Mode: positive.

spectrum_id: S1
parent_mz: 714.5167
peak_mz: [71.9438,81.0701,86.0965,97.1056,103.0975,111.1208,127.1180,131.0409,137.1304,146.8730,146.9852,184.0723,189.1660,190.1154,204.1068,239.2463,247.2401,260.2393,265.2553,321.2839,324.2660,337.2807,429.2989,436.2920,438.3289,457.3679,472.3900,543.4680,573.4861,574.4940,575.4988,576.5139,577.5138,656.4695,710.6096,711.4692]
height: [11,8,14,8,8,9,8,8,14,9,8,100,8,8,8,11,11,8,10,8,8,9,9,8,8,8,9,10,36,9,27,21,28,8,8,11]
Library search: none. No confident formula. By mass alone: 103.0975 C3H11N4+, 86.0965 C5H12N+, 81.0701 C6H9+. Retention time: 9.6 min.

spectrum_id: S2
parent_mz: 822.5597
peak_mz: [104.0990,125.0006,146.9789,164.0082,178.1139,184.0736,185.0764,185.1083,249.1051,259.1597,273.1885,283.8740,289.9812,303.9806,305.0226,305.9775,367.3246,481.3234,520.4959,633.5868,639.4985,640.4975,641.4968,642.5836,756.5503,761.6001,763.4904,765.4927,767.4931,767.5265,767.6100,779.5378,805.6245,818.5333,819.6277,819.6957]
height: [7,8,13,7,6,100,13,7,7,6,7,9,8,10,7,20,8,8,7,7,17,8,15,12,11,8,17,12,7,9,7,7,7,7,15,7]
Ion formula probably C46H81NO9P+. Estimated probability 0.63. Retention time: 9.7 min.
Peaks:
m/z 125.0006 C2H6O4P+
m/z 756.5503 C42H79NO8P+ (C4H2O lost)
m/z 763.4904 C43H72O9P+ (C3H9N lost)

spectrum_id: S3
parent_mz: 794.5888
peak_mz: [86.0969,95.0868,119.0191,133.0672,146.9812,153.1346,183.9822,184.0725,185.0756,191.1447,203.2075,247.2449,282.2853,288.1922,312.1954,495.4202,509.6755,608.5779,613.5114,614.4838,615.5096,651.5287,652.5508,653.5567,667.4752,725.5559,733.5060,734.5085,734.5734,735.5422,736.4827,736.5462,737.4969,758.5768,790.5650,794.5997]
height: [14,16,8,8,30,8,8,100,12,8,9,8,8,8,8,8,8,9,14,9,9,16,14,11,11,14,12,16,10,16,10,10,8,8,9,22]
Ion formula probably C42H85NO10P+. Class: Glycerophospholipids. Estimated probability 0.60. Retention time: 9.7 min.
Peaks:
m/z 312.1954 C20H26NO2+
m/z 614.4838 C35H69NO5P+
m/z 615.5096 C36H72O5P+
m/z 651.5287 C36H76O7P+
m/z 652.5508 C39H74NO6+
m/z 736.5462 C39H79NO9P+ (C3H6O lost)

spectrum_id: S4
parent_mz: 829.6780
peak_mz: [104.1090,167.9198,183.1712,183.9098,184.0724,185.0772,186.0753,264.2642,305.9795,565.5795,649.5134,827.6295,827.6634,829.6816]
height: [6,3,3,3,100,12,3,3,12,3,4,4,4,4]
Ion formula probably C47H94N2O7P+. Class: Glycerophospholipids. Estimated probability 0.83. Retention time: 9.7 min.

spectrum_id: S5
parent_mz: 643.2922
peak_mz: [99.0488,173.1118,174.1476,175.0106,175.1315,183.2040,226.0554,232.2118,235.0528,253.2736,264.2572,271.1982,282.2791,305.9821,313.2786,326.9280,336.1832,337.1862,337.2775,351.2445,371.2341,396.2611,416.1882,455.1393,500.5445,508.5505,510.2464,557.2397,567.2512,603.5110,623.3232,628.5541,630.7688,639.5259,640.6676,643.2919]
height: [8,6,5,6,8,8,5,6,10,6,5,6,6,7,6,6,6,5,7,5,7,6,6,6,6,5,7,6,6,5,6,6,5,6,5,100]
The ion is C33H50NaO7P2+. Another ion of the same compound would help confirm this. Retention time: 9.8 min.

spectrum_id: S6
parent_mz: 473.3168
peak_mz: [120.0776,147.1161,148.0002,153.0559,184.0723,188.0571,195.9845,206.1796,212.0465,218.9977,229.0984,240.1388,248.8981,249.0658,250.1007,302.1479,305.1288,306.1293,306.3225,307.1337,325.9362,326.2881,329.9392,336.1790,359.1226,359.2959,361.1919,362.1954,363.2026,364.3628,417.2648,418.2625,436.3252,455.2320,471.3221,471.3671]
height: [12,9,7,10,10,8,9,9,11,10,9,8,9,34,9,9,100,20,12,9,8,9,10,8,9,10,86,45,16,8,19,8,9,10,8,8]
Ion C29H46O3P+, likely [M+H]+ of C29H45O3P; structure open. Class: Benzene and substituted derivatives. This scan alone may not settle the call. Estimated probability 0.86. Retention time: 9.8 min.
Chance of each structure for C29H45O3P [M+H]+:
0.24 bis(2,4-ditert-butylphenyl) methyl phosphite, COP(Oc1ccc(C(C)(C)C)cc1C(C)(C)C)Oc1ccc(C(C)(C)C)cc1C(C)(C)C
0.07 CC(C)(C)c1ccc(OP(C)(=O)Oc2ccc(C(C)(C)C)cc2C(C)(C)C)c(C(C)(C)C)c1
0.03 Cc1cc(C(C)(C)C)c(OP(O)Oc2ccc(C(C)(C)C)cc2C(C)(C)C)c(C(C)(C)C)c1
0.66 none of these
Peaks:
m/z 147.1161 C11H15+
m/z 249.0658 C13H14O3P+
m/z 305.1288 C17H22O3P+
m/z 361.1919 C21H30O3P+

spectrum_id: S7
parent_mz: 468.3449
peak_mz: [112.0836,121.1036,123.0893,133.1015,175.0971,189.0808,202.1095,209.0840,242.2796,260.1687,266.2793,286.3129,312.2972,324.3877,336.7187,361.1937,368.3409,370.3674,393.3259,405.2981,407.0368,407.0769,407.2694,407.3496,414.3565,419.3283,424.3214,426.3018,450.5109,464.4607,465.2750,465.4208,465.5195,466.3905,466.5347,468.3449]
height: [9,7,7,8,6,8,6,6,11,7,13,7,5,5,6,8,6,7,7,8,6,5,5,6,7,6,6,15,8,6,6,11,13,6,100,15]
The ion is C28H47NNaO3+. Another ion of the same compound would help confirm this. Much of the strong signal is not assigned to this ion. Retention time: 9.8 min.

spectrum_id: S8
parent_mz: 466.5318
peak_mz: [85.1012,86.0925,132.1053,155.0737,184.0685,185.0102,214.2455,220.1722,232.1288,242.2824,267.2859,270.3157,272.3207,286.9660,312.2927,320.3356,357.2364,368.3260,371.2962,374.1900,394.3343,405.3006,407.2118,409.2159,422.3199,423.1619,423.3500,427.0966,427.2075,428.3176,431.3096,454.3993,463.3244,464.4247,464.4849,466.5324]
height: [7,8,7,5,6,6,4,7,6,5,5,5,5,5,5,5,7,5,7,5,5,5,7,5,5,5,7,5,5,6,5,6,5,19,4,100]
Ion formula probably C32H68N+. This scan alone may not settle the call. Retention time: 9.9 min.

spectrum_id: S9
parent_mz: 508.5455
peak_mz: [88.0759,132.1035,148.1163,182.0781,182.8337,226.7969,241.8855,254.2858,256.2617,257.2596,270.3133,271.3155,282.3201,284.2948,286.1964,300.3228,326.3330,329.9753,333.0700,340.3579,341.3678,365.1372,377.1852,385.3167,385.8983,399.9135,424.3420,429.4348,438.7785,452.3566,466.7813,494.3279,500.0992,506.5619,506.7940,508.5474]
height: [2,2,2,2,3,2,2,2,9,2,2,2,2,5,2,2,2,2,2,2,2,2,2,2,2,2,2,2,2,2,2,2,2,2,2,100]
Ion formula probably C34H70NO+. This scan alone may not settle the call. Retention time: 9.9 min.

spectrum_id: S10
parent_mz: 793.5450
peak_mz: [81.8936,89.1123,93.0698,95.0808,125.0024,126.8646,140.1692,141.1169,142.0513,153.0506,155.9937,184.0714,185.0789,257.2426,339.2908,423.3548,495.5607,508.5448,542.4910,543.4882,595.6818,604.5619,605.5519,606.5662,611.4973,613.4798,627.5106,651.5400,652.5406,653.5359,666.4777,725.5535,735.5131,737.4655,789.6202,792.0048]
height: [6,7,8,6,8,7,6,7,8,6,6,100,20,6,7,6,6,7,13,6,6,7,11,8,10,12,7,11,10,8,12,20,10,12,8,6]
Ion formula probably C44H78N2O8P+. Estimated probability 0.58. Retention time: 10.0 min.
Peaks:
m/z 93.0698 C7H9+
m/z 153.0506 C3H9N2O5+
m/z 185.0789 C9H13O4+
m/z 495.5607 C33H71N2+
m/z 508.5448 C34H70NO+
m/z 542.4910 C36H64NO2+
m/z 604.5619 C39H74NO3+
m/z 652.5406 C39H75NO4P+

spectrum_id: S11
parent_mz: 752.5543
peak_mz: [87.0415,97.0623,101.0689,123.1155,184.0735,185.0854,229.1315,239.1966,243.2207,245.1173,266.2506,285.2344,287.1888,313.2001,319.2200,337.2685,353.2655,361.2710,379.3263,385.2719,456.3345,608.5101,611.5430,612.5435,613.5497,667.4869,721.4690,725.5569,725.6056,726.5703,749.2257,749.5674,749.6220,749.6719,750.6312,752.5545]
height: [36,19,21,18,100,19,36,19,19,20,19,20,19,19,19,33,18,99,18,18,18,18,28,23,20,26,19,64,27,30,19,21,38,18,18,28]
Ion formula probably C43H79NO7P+. This scan alone may not settle the call. Estimated probability 0.72. Retention time: 10.2 min.
Peaks:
m/z 123.1155 C9H15+
m/z 245.1173 C15H17O3+
m/z 353.2655 C21H37O4+
m/z 361.2710 C23H37O3+
m/z 608.5101 C37H71NO3P+
m/z 611.5430 C41H71O3+
m/z 612.5435 C37H75NO3P+
m/z 667.4869 C42H68O4P+ (CH11NO3 lost)
m/z 752.5545 C43H79NO7P+ precursor

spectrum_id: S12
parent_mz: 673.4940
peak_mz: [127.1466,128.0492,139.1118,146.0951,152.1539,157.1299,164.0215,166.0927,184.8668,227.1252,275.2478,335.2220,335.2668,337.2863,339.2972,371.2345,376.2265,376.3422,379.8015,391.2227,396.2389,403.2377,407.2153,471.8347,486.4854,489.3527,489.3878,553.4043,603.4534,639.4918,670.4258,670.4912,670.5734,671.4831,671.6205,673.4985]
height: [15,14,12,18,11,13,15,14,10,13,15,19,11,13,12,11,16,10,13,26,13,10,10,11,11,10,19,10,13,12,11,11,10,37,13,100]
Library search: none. No confident formula. By mass alone: 128.0492 C9H6N+, 127.1466 C9H19+. Retention time: 10.3 min.

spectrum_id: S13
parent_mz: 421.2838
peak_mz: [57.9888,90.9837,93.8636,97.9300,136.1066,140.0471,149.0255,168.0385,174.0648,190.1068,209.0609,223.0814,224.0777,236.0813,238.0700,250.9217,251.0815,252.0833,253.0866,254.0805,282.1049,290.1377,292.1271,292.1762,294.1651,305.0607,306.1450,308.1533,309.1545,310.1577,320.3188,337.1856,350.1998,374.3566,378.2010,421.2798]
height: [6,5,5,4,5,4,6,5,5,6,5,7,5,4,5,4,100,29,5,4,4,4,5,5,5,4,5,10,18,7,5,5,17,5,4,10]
Ion C27H37N2O2+, likely [M+H]+ of C27H36N2O2; structure open. Class: Anthracenes. Estimated probability 0.75. Retention time: 10.3 min.
Chance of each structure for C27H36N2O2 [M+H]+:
0.38 1-(2-ethylhexylamino)-4-(pentylamino)anthracene-9,10-dione, CCCCCNc1ccc(NCC(CC)CCCC)c2c1C(=O)c1ccccc1C2=O
0.16 CCCCC(CC)CNc1ccc(NCCC(C)C)c2c1C(=O)c1ccccc1C2=O
0.46 none of these
Peaks:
m/z 251.0815 C15H11N2O2+
m/z 421.2798 C27H37N2O2+ precursor

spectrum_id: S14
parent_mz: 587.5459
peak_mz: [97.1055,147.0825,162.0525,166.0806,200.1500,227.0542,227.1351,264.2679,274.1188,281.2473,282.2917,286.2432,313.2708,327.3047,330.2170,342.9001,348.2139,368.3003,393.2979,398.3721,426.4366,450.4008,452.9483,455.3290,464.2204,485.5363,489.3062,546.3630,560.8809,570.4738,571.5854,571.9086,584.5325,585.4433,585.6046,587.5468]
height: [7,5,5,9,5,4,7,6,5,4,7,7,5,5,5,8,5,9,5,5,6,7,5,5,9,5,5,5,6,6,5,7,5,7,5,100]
Ion formula probably C36H72N2NaO2+. Another ion of the same compound would help confirm this. Retention time: 10.4 min.

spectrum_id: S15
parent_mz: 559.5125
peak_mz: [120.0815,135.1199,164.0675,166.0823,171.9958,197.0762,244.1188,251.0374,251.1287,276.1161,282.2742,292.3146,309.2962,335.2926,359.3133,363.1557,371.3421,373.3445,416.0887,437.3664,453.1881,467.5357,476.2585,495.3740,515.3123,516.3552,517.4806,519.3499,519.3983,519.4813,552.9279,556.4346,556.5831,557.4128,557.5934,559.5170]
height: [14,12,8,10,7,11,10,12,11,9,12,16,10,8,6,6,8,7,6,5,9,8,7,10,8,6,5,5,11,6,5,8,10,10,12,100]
Ion formula probably C34H68N2NaO2+. Another ion of the same compound would help confirm this. Retention time: 10.4 min.

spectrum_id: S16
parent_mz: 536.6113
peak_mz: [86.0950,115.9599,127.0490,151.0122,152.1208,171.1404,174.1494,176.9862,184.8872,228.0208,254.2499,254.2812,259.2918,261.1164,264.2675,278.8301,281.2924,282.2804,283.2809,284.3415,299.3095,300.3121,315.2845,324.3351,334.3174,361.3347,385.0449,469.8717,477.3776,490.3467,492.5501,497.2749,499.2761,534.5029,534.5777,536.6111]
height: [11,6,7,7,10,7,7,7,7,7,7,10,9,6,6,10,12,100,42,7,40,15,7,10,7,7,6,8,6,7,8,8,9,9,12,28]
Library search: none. No confident formula. By mass alone: 174.1494 C9H20NO2+, 86.0950 C5H12N+. Retention time: 10.5 min.

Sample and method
Organism listed for the study: Homo sapiens
MS platform: maXis
Preparation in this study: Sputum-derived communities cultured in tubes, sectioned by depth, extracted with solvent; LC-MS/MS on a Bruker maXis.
Material: sputum culture section
Project: 3D WinCF Tubes
MassIVE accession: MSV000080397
